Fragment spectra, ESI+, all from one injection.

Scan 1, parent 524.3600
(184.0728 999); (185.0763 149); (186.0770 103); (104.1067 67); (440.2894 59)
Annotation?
Ion formula probably C26H53NO7P+. What was isolated is the M+2 isotope of that ion. Elutes at 1204 s.

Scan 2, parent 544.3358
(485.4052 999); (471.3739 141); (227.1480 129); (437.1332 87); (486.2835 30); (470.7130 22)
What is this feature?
The ion is C26H52NNaO7P+. A better scan would help confirm this. Much of the strong signal is not assigned to this ion. Elutes at 1211 s.

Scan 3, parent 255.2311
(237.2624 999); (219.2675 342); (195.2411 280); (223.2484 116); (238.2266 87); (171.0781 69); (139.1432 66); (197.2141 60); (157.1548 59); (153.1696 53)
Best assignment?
Ion formula probably C16H31O2+. A better scan would help confirm this. Much of the strong signal is not assigned to this ion. Elutes at 1219 s.

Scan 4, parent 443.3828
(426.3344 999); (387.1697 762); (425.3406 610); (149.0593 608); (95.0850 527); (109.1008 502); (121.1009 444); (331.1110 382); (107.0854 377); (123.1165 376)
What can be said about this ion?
Small ions: 123.1165 C9H15+, 121.1009 C9H13+, 109.1008 C8H13+, 107.0854 C8H11+, 95.0850 C7H11+. No formula scored well. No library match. Elutes at 1219 s.

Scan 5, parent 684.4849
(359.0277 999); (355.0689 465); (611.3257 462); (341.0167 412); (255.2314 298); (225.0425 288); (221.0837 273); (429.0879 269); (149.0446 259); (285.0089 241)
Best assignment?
Likely siloxane background ion. Elutes at 1223 s.

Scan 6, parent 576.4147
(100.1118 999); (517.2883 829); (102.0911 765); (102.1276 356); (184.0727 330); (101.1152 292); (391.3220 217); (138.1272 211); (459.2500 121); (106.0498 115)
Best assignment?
Small ions: 138.1272 C9H16N+, 106.0498 C3H8NO3+, 102.1276 C6H16N+, 100.1118 C6H14N+. No formula scored well. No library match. Elutes at 1229 s.

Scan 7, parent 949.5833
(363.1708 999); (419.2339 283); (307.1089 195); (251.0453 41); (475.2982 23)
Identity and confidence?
Ion formula probably C56H87O8P2+. Elutes at 1232 s.
Structure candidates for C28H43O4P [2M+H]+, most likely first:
  bis(2,4-ditert-butylphenyl) hydrogen phosphate, CC(C)(C)c1ccc(OP(=O)(O)Oc2ccc(C(C)(C)C)cc2C(C)(C)C)c(C(C)(C)C)c1, p=0.30
  bis(2,6-ditert-butylphenyl) hydrogen phosphate, CC(C)(C)c1cccc(C(C)(C)C)c1OP(=O)(O)Oc1c(C(C)(C)C)cccc1C(C)(C)C, p=0.06
  bis(2,3-ditert-butylphenyl) hydrogen phosphate, CC(C)(C)c1cccc(OP(=O)(O)Oc2cccc(C(C)(C)C)c2C(C)(C)C)c1C(C)(C)C, p=0.03
  none of these, p=0.61
Peak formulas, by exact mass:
  m/z 307.1089 C16H20O4P+

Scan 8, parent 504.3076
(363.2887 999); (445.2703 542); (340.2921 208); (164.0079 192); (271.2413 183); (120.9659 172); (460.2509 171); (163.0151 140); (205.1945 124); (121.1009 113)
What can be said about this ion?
Ion formula probably C25H47NO7P+. Class: Glycerophospholipids. Elutes at 1237 s.
Peak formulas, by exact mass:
  m/z 121.1009 C9H13+
  m/z 163.0151 C5H8O4P+
  m/z 205.1945 C15H25+
  m/z 271.2413 C20H31+
  m/z 363.2887 C23H39O3+
  m/z 445.2703 C23H42O6P+ (loss of C2H5NO)

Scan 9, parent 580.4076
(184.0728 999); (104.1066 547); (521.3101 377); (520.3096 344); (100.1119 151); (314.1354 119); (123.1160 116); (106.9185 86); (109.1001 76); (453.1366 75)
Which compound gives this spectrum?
Small ions: 123.1160 C9H15+, 109.1001 C8H13+, 104.1066 C5H14NO+, 100.1119 C6H14N+. No formula scored well. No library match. Elutes at 1246 s.

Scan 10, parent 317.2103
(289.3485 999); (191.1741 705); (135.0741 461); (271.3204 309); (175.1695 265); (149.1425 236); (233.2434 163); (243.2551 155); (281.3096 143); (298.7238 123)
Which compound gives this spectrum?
The ion is C20H29O3+. A better scan would help confirm this. Much of the strong signal is not assigned to this ion. Elutes at 1247 s.

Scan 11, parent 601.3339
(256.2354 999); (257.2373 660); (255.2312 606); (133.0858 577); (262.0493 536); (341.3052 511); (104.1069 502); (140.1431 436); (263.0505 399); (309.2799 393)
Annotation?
The ion is C27H54O12P+. This ion alone may not settle the call. Elutes at 1251 s.

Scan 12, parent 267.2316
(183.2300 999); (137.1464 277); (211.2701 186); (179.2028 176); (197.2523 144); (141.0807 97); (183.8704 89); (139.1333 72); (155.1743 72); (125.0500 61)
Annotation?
The ion is C17H31O2+. A better scan would help confirm this. Much of the strong signal is not assigned to this ion. Elutes at 1253 s.

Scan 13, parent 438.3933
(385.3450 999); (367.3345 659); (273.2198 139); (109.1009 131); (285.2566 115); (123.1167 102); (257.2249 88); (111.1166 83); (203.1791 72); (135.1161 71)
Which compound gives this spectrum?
Ion C27H52NO3+, likely [M+NH4]+ of C27H48O3; structure open. Class: Steroids and steroid derivatives. Elutes at 1260 s.
Structure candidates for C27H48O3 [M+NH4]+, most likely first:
  Cholestane-3,5,6-triol, CC(C)CCCC(C)C1CCC2C3CC(O)C4(O)CC(O)CCC4(C)C3CCC12C, p=0.07
  5beta-Cholestane-3beta,7alpha,25-triol, CC(CCCC(C)(C)O)C1CCC2C3C(O)CC4CC(O)CCC4(C)C3CCC12C, p=0.04
  5beta-cholestane-3alpha,7alpha,12alpha-triol, CC(C)CCCC(C)C1CCC2C3C(O)CC4CC(O)CCC4(C)C3CC(O)C12C, p=0.04
  none of these, p=0.85
Peak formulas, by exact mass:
  m/z 109.1009 C8H13+
  m/z 111.1166 C8H15+
  m/z 123.1167 C9H15+
  m/z 135.1161 C10H15+
  m/z 203.1791 C15H23+
  m/z 367.3345 C27H43+ (loss of H9NO3)
  m/z 385.3450 C27H45O+ (loss of 2 H2O + NH3)

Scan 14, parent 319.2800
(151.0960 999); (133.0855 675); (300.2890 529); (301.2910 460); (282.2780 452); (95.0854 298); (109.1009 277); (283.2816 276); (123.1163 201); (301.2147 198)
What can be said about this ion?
Small ions: 109.1009 C8H13+, 95.0854 C7H11+. No formula scored well. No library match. Elutes at 1264 s.

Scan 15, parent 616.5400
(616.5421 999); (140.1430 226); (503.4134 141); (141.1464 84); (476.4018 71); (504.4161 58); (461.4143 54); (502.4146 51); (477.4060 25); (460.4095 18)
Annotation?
Likely inorganic or metal-containing ion. A better scan would help confirm this. Elutes at 1266 s.

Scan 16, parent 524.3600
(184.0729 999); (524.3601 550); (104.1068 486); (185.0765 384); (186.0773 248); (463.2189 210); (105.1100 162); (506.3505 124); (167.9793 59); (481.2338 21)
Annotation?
Ion formula probably C26H53NO7P+. What was isolated is the M+2 isotope of that ion. Elutes at 1267 s.

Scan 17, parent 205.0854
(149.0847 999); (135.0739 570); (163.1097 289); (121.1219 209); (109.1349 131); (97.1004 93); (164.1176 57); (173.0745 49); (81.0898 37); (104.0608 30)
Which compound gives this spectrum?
The ion is C12H13O3+. A better scan would help confirm this. Much of the strong signal is not assigned to this ion. Elutes at 1268 s.

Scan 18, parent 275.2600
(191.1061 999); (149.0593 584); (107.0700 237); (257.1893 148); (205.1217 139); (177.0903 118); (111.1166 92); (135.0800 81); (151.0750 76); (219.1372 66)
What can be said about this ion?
No formula scored well. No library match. Elutes at 1283 s.

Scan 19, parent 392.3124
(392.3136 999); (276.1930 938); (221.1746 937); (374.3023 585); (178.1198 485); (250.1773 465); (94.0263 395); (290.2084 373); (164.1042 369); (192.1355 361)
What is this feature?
Losses from the precursor: H2O to 374.3023. Candidate ion formulas, none certain: C22H43NNaO3+ 0.13. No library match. Elutes at 1293 s.

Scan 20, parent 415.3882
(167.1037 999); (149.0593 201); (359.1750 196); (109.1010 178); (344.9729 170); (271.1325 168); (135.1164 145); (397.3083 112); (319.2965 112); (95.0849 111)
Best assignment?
Small ions: 135.1164 C10H15+, 109.1010 C8H13+, 95.0849 C7H11+. No formula scored well. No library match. Elutes at 1295 s.

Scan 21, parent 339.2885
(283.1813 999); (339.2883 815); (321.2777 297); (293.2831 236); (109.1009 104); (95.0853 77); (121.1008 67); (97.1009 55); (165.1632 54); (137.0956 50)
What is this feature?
Ion C21H39O3+, likely [M+H]+ of C21H38O3; structure open. Elutes at 1296 s.

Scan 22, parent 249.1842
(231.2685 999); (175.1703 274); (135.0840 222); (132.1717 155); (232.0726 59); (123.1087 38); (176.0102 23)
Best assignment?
The ion is C16H25O2+. A better scan would help confirm this. Much of the strong signal is not assigned to this ion. Elutes at 1298 s.

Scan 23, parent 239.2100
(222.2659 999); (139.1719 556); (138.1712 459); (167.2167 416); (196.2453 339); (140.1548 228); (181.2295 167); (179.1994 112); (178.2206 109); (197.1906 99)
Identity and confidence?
The ion is C14H27N2O+. A better scan would help confirm this. Much of the strong signal is not assigned to this ion. Elutes at 1303 s.

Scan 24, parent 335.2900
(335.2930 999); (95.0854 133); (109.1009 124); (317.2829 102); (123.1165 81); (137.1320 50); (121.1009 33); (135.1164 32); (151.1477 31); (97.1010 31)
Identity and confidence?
Small ions: 135.1164 C10H15+, 123.1165 C9H15+, 121.1009 C9H13+, 109.1009 C8H13+, 97.1010 C7H13+, 95.0854 C7H11+. No formula scored well. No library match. Elutes at 1306 s.

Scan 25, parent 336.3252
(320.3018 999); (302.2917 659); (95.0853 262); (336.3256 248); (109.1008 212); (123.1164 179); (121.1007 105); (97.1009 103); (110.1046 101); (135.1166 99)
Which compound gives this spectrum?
Ion formula probably C22H42NO+. A better scan would help confirm this. Much of the strong signal is not assigned to this ion. Elutes at 1310 s.

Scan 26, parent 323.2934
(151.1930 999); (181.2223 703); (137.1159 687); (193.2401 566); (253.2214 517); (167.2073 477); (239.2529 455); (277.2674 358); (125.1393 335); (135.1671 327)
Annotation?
The ion is C21H39O2+. A better scan would help confirm this. Much of the strong signal is not assigned to this ion. Elutes at 1313 s.

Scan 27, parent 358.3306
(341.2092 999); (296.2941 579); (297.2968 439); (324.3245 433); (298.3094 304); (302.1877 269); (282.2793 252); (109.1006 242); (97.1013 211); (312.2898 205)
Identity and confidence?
Ion formula probably C21H44NO3+. Elutes at 1313 s.

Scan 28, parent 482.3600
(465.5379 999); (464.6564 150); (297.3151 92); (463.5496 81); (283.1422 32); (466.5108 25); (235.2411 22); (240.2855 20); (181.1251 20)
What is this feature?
The ion is C24H53NO6P+. A better scan would help confirm this. Much of the strong signal is not assigned to this ion. Elutes at 1317 s.

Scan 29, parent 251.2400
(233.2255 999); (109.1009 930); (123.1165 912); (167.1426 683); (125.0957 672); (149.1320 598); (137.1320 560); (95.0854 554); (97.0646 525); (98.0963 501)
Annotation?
No formula scored well. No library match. Elutes at 1332 s.

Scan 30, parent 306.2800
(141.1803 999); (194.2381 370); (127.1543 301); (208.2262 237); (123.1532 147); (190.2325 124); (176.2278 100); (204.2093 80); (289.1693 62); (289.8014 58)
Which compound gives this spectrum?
The ion is C20H36NO+. A better scan would help confirm this. Much of the strong signal is not assigned to this ion. Elutes at 1339 s.

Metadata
Species: Homo sapiens
MS platform: LTQ Orbitrap Velos
Run details: method: lipidomics LC-MS/MS positive mode, HSS T3 column, LTQ Orbitrap Velos; material: primary human airway epithelial cells; time: 12 h; treatment: icMERS-CoV infection
Study: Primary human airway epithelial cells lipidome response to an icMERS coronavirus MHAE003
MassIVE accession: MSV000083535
